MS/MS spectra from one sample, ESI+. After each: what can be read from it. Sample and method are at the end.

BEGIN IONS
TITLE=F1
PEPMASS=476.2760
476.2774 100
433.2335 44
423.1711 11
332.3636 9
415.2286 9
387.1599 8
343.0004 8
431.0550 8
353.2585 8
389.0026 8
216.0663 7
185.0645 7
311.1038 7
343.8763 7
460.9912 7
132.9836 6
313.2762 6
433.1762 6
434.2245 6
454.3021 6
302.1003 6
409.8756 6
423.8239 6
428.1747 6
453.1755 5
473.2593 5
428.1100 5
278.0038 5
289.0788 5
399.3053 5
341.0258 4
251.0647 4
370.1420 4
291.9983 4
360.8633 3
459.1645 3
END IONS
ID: Best ion formula, uncertain: C21H44NNaO7P+. Another ion of the same compound would help confirm this. RT 433 s.

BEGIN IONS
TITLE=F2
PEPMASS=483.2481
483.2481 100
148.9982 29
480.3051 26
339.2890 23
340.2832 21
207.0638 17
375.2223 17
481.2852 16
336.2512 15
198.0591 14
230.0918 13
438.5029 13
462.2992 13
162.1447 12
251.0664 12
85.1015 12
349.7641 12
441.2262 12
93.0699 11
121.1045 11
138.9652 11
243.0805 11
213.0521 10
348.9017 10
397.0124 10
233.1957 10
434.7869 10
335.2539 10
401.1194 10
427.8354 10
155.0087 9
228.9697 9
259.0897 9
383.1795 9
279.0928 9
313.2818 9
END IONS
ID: Best ion formula, uncertain: C23H41NaO7P+. Another ion of the same compound would help confirm this. RT 448 s.

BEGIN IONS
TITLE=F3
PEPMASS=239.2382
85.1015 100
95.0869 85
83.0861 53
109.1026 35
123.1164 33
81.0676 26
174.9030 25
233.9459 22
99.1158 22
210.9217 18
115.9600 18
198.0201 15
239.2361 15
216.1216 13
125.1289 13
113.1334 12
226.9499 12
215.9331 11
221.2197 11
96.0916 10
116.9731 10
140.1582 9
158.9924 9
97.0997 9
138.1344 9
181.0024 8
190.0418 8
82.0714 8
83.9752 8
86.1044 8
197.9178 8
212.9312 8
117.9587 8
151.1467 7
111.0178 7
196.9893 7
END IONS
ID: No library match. No confident formula. Small ions: 123.1164 C9H15+, 85.1015 C6H13+, 83.0861 C6H11+. RT 607 s.

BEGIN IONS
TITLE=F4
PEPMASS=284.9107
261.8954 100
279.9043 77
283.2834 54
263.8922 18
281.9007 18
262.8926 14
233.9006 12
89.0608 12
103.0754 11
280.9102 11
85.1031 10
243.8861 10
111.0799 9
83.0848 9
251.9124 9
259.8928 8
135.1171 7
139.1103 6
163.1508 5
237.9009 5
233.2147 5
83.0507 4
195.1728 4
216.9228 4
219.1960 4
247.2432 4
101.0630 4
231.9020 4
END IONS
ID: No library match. No confident formula. RT 664 s.

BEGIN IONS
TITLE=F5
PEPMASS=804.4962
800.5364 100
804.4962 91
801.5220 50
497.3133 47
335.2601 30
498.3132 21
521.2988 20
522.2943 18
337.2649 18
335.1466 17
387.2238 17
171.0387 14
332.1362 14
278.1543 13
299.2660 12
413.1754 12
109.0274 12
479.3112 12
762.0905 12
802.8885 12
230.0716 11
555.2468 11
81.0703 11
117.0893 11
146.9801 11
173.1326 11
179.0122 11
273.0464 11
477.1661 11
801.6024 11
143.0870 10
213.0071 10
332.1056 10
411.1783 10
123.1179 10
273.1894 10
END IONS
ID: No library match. No confident formula. Small ions: 173.1326 C13H17+, 81.0703 C6H9+. RT 727 s.

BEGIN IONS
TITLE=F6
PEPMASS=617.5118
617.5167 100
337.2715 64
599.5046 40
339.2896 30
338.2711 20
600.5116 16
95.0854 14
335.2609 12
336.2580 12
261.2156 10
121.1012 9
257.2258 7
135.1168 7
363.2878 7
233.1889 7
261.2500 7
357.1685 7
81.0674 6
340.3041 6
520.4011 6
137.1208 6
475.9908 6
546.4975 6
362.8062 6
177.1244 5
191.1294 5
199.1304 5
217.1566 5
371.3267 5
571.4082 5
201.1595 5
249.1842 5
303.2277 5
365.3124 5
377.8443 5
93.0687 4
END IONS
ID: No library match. No confident formula. Small ions: 135.1168 C10H15+, 121.1012 C9H13+, 95.0854 C7H11+. RT 732 s.

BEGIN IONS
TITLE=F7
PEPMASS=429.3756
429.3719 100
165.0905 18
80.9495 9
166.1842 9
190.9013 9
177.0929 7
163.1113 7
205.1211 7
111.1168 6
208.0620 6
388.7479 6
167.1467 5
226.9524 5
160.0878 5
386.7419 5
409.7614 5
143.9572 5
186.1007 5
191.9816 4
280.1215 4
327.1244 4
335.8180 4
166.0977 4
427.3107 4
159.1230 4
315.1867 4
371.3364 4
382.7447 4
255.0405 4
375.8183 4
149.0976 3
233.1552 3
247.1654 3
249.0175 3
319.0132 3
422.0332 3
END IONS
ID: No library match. No confident formula. Small ions: 166.0977 C8H12N3O+, 111.1168 C8H15+. RT 755 s.

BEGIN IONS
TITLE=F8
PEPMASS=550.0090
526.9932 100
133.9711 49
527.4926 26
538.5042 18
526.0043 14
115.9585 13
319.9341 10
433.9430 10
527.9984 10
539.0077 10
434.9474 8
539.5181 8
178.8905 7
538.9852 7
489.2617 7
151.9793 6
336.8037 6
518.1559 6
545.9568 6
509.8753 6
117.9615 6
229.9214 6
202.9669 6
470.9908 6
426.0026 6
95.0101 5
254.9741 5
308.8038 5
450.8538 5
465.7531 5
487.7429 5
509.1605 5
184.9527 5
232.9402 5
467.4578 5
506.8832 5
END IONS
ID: Likely inorganic or metal-containing ion. (p = 0.65). RT 897 s.

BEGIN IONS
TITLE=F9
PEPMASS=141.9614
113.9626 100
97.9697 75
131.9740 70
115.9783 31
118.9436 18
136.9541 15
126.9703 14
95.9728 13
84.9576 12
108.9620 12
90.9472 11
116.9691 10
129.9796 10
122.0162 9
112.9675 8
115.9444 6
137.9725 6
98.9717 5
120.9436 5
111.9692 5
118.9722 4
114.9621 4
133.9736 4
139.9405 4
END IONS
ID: Likely inorganic or metal-containing ion. (p = 0.80). RT 901 s.

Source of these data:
Species: Citrus sinensis
Mass spectrometer: maXis 4G
Preparation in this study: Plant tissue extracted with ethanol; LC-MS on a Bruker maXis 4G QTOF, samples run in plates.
Sample: health: Unclassified; strain: Valencia; hlb disease rating: 2; genotype: rootstock: Swingle; material: Budwood
Title: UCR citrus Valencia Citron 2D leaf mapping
